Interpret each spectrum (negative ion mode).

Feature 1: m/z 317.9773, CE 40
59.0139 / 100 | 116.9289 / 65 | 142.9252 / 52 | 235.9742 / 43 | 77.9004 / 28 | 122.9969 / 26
Reads as inorganic or metal-containing ion. tR 602 s.

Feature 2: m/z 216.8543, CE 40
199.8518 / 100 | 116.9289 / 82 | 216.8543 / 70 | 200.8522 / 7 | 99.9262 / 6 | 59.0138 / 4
Reads as inorganic or metal-containing ion. tR 603 s.

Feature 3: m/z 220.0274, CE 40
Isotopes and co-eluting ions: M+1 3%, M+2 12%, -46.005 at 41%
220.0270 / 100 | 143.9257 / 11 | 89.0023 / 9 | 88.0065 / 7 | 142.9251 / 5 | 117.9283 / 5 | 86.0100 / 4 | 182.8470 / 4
Reads as inorganic or metal-containing ion. This scan alone may not settle the call. tR 604 s.

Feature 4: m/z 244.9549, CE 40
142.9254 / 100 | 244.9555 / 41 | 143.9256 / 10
Reads as inorganic or metal-containing ion. tR 605 s.

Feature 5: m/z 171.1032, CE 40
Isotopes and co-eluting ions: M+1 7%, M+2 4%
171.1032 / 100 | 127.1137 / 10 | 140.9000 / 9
Best ion formula, uncertain: C9H15O3-. tR 604 s.
Peak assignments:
- m/z 171.1032 C9H15O3- (precursor)
- m/z 127.1137 C8H15O- (CO2 lost)

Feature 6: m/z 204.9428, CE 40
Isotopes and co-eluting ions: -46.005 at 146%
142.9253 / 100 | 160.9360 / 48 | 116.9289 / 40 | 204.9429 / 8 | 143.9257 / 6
Reads as inorganic or metal-containing ion. tR 602 s.

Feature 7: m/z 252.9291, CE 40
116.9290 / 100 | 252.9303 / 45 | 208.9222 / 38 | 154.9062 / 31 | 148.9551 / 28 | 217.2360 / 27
Reads as inorganic or metal-containing ion. The spectrum may be mixed. tR 607 s.

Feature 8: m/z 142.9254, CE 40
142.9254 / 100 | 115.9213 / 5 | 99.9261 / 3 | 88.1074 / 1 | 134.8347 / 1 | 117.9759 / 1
Reads as inorganic or metal-containing ion. tR 605 s.

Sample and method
Organism: Mus musculus
MS platform: Thermo Q Exactive HF hybrid Orbitrap
Material: anterior cingulate cortex
Genotype: Shank3b knockout
Run details: treatment: KO; chromatography: Reversed phase; Thermo Hypersil GOLD aQ (100 x 2.1mm,1.9um)
Dataset: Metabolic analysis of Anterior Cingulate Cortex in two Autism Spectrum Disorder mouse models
